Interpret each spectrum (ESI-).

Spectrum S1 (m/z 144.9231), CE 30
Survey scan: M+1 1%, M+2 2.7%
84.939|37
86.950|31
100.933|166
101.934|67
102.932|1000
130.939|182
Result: Reads as inorganic or metal-containing ion. It comes off at 7.4 min.

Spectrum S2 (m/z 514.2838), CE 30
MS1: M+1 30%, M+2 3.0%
80.965|7 "HO3S-"
100.933|5
514.283|1000 "precursor"
Result: Tentative composition C26H44NO7S-. This scan alone may not settle the call. It comes off at 7.3 min.

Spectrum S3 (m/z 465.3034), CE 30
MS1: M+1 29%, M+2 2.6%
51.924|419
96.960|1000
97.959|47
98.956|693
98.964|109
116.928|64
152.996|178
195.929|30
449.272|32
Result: [M-H]- of C27H46O4S; probably cholesterol sulfate, CC(C)CCCC(C)C1CCC2C3CC=C4CC(OS(=O)(=O)O)CCC4(C)C3CCC12C or a near isomer. Some main peaks are unassigned, so the spectrum may be mixed. It comes off at 7.3 min.

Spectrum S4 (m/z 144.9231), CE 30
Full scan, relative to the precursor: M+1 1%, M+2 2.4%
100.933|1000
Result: Reads as inorganic or metal-containing ion. This scan alone may not settle the call. It comes off at 7.3 min.

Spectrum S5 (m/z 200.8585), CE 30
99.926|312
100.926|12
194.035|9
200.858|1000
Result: Reads as inorganic or metal-containing ion. This scan alone may not settle the call. It comes off at 7.3 min.

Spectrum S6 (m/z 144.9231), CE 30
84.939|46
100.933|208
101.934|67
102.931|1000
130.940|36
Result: Reads as inorganic or metal-containing ion. It comes off at 7.3 min.

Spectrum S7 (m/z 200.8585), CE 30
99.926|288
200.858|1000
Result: Reads as inorganic or metal-containing ion. This scan alone may not settle the call. It comes off at 7.4 min.

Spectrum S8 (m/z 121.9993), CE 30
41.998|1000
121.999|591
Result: Tentative composition C4N3O2-. This scan alone may not settle the call. It comes off at 7.3 min.

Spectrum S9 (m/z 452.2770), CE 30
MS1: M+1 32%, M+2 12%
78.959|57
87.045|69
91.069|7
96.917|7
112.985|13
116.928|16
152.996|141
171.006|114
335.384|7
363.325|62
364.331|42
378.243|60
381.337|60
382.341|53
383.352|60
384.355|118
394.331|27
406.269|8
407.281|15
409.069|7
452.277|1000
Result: Tentative composition C21H43NO7P-. It comes off at 7.3 min.

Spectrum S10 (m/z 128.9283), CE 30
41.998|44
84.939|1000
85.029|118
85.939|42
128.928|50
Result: Reads as inorganic or metal-containing ion. It comes off at 7.4 min.

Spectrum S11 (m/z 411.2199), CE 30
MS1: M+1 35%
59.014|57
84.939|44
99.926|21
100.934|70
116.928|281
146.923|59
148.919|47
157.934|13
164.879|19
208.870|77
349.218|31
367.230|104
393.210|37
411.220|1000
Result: Losses from the precursor: H2O to 393.210, CO2 to 367.230. Low-mass fragments fit 59.014 C2H3O2-. Formula: undetermined. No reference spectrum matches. It comes off at 7.4 min.

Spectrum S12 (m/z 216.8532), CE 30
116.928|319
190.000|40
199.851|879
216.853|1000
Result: Reads as inorganic or metal-containing ion. It comes off at 7.3 min.

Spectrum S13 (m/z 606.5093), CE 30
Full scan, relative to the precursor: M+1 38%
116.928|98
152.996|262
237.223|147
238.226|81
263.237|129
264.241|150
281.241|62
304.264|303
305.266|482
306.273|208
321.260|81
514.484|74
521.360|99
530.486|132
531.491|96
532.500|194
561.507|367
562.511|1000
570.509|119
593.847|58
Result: Tentative composition C37H68NO5-. Some main peaks are unassigned, so the spectrum may be mixed. It comes off at 7.3 min.

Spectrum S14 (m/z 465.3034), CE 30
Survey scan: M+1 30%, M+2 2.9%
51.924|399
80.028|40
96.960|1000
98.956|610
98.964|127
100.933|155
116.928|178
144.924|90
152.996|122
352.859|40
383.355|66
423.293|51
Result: [M-H]- of C27H46O4S; probably cholesterol sulfate, CC(C)CCCC(C)C1CCC2C3CC=C4CC(OS(=O)(=O)O)CCC4(C)C3CCC12C or a near isomer. Some main peaks are unassigned, so the spectrum may be mixed. It comes off at 7.2 min.

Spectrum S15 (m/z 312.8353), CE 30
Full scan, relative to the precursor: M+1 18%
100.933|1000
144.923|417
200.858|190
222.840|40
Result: Reads as inorganic or metal-containing ion. It comes off at 7.3 min.

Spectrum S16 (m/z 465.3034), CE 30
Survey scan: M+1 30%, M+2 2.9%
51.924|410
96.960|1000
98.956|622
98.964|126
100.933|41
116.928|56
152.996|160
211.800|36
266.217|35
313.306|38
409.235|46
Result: [M-H]- of C27H46O4S; probably cholesterol sulfate, CC(C)CCCC(C)C1CCC2C3CC=C4CC(OS(=O)(=O)O)CCC4(C)C3CCC12C or a near isomer. Some main peaks are unassigned, so the spectrum may be mixed. It comes off at 7.3 min.

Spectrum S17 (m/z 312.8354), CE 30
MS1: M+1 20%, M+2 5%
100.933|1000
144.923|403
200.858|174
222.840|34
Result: Reads as inorganic or metal-containing ion. It comes off at 7.3 min.

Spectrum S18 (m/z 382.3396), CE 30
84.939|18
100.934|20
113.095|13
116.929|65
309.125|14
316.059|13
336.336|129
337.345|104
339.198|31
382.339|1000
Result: Tentative composition C24H45O3-. What was isolated is the M+1 isotope of that ion. It comes off at 7.3 min.

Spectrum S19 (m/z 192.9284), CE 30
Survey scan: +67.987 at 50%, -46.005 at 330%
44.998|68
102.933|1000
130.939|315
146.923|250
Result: Reads as inorganic or metal-containing ion. It comes off at 7.3 min.

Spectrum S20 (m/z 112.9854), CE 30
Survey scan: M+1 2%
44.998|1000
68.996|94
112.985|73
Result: Tentative composition C2F3O2-. Some main peaks are unassigned, so the spectrum may be mixed. It comes off at 7.3 min.

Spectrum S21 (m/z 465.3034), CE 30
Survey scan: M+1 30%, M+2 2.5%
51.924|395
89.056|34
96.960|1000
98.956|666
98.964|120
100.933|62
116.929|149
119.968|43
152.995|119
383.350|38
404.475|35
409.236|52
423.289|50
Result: [M-H]- of C27H46O4S; probably cholesterol sulfate, CC(C)CCCC(C)C1CCC2C3CC=C4CC(OS(=O)(=O)O)CCC4(C)C3CCC12C or a near isomer. Some main peaks are unassigned, so the spectrum may be mixed. It comes off at 7.3 min.

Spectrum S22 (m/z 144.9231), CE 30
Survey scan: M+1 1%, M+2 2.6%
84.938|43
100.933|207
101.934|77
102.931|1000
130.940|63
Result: Reads as inorganic or metal-containing ion. It comes off at 7.3 min.

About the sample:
Sample origin: Mus musculus
Instrument: Thermo Orbitrap Exploris 120
Study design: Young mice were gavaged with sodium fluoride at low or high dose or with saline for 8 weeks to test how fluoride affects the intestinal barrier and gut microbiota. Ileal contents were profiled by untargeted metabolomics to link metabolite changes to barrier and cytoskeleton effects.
Extract: 80% methanol-water
Dose: 24 mg/kg
Time: 8 weeks
Material: ileal contents
Treatment: sodium fluoride (gavage)
Strain: C57BL/6J
Study: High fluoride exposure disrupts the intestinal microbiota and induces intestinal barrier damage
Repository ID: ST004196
